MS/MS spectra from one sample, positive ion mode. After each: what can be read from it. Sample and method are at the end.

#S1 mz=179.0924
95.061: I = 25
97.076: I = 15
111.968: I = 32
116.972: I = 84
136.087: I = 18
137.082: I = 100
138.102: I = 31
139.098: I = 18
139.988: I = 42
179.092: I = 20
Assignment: Composition C8H11N4O+; not identified further. This scan alone may not settle the call. Eluted at 7.5 min.

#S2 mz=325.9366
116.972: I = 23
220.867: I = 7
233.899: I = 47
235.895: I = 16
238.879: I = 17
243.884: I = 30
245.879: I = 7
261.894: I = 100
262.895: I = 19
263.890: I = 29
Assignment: Reads as inorganic or metal-containing ion. Eluted at 7.5 min.

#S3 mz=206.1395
73.065: I = 100
97.076: I = 19 (C5H9N2+)
115.964: I = 17
122.071: I = 16 (C6H8N3+ (C4H8N2 lost))
124.087: I = 16 (C6H10N3+ (C4H6N2 lost))
137.082: I = 16 (C6H9N4+ (C4H7N lost))
148.087: I = 18 (C8H10N3+ (C2H6N2 lost))
165.076: I = 15
165.113: I = 46 (C8H13N4+ (C2H3N lost))
206.140: I = 22 (C10H16N5+ precursor)
Assignment: Best ion formula, uncertain: C10H16N5+. This scan alone may not settle the call. Eluted at 7.5 min.

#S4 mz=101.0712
56.050: I = 7 (C3H6N+ (CH3NO lost))
58.066: I = 9 (C3H8N+ (HNCO lost))
59.061: I = 100 (C2H7N2+ (C2H2O lost))
60.045: I = 16 (C2H6NO+ (C2H3N lost))
60.064: I = 2
61.040: I = 2
72.081: I = 4
74.097: I = 5
84.081: I = 5
101.071: I = 8 (C4H9N2O+ precursor)
Assignment: Ion C4H9N2O+, likely [M+H]+ of C4H8N2O; structure open. Eluted at 7.5 min.

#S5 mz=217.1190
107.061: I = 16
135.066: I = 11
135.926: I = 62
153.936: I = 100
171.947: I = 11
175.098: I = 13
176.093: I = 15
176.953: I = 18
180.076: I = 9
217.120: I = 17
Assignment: Best ion formula, uncertain: C10H13N6+. This scan alone may not settle the call. Some main peaks are unassigned, so the spectrum may be mixed. Eluted at 7.6 min.

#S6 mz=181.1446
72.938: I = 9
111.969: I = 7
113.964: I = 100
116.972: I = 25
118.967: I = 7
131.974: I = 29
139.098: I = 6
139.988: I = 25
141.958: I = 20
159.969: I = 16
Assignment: Composition C9H17N4+; not identified further. This ion alone may not settle the call. Some main peaks are unassigned, so the spectrum may be mixed. Eluted at 7.6 min.

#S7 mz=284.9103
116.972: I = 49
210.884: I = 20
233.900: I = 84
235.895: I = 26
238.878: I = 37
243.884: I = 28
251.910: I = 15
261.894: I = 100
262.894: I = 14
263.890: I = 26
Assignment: Reads as inorganic or metal-containing ion. Eluted at 7.6 min.

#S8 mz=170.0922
56.050: I = 14 (C3H6N+)
59.061: I = 38 (C2H7N2+)
83.061: I = 33 (C4H7N2+ (C3H5NO2 lost))
85.076: I = 17 (C4H9N2+ (C3H3NO2 lost))
89.071: I = 13 (C3H9N2O+ (C4H3NO lost))
100.112: I = 100
110.071: I = 13 (C5H8N3+ (C2H4O2 lost))
111.092: I = 48 (C6H11N2+ (CHNO2 lost))
124.087: I = 45 (C6H10N3+ (CH2O2 lost))
126.103: I = 17 (C6H12N3+ (CO2 lost))
Assignment: Ion C7H12N3O2+, likely [M+H]+ of C7H11N3O2; structure open. Eluted at 7.6 min.
Structure candidates, most likely first: 1-Methyl-L-histidine, Cn1cnc(CC(N)C(=O)O)c1 as [M+H]+ 0.06; 3-methylhistidine, C[n+]1c[nH]cc1CC(N)C(=O)O as [M+H]+ 0.06; 2-(1H-imidazol-5-ylmethylamino)propanoic acid, CC(NCc1cnc[nH]1)C(=O)O as [M+H]+ 0.04; not listed 0.84

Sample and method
Species: Homo sapiens
Instrument: Q Exactive
Study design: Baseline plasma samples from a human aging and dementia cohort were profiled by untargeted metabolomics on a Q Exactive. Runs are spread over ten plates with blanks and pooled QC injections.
This injection: material: blood plasma
Project: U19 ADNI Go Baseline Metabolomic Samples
